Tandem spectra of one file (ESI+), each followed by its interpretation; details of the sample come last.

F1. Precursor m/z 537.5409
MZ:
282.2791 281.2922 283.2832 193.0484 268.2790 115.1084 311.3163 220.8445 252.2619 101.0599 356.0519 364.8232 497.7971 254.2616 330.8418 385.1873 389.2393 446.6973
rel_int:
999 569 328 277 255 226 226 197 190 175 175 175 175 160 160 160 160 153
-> Ion formula probably C34H69N2O2+. A better scan would help confirm this. Eluted at 8.8 min.

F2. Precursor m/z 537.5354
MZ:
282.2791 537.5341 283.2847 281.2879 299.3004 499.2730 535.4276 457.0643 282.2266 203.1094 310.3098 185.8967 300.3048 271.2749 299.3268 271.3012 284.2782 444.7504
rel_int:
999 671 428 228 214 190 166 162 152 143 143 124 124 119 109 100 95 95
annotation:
[C18H36NO+] [precursor] - - - - - - - - [C20H40NO+] - - [C16H35N2O+] - [C18H39O+] - -
-> Ion formula probably C34H69N2O2+. A better scan would help confirm this. Eluted at 8.8 min.
Possible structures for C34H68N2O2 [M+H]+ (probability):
N-[2-(hexadecanoylamino)ethyl]hexadecanamide, CCCCCCCCCCCCCCCC(=O)NCCNC(=O)CCCCCCCCCCCCCCC (24%)
2-hexyl-N-[2-(2-hexyldecanoylamino)ethyl]decanamide, CCCCCCCCC(CCCCCC)C(=O)NCCNC(=O)C(CCCCCC)CCCCCCCC (3%)
none of these (73%)

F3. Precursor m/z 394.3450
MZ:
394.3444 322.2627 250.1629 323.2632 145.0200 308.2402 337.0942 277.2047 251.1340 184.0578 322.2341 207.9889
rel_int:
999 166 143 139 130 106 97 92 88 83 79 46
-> Ion formula probably C28H44N+. A better scan would help confirm this. Eluted at 9.0 min.

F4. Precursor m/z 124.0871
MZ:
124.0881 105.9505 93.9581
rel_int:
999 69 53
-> Composition C6H10N3+; not identified further. A better scan would help confirm this. Eluted at 9.1 min.

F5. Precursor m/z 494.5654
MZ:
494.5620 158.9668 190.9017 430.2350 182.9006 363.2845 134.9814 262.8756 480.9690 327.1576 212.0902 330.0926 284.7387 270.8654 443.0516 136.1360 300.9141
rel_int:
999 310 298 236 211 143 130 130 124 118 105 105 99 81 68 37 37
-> Ion formula probably C34H72N+. A better scan would help confirm this. Much of the strong signal is not assigned to this ion. Eluted at 9.1 min.

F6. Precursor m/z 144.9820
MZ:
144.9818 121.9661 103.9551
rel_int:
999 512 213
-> Ion formula probably C5H2N2NaS+. A better scan would help confirm this. Eluted at 9.2 min.

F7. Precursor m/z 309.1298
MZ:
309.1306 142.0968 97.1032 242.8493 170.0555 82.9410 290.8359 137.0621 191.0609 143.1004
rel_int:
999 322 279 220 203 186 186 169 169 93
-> Ion formula probably C14H22NaO6+. This ion alone may not settle the call. Eluted at 9.5 min.

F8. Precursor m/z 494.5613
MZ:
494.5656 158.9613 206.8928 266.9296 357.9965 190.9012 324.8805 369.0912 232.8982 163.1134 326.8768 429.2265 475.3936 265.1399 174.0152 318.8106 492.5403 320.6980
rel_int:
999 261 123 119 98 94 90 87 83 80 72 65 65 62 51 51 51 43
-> Ion formula probably C34H72N+. A better scan would help confirm this. Eluted at 9.8 min.

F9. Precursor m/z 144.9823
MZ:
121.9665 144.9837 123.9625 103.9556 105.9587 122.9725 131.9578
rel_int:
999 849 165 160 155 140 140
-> Reads as inorganic or metal-containing ion. Eluted at 9.9 min.

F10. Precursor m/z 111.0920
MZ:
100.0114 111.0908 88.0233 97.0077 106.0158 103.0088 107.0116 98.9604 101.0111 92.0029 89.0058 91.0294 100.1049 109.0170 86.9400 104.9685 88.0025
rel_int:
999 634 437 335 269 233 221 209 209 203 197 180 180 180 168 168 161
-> Ion formula probably C6H11N2+. A better scan would help confirm this. Much of the strong signal is not assigned to this ion. Eluted at 10.0 min.

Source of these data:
Source: Homo sapiens
Acquired on: maXis
Study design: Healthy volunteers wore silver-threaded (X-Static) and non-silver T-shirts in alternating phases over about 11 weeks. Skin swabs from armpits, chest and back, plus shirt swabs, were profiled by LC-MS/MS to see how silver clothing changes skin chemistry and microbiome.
Time: Week 7
Method: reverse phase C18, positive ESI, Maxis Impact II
Material: skin swab, upper back
Clinical group: healthy
Data set: Lululemon clothes study
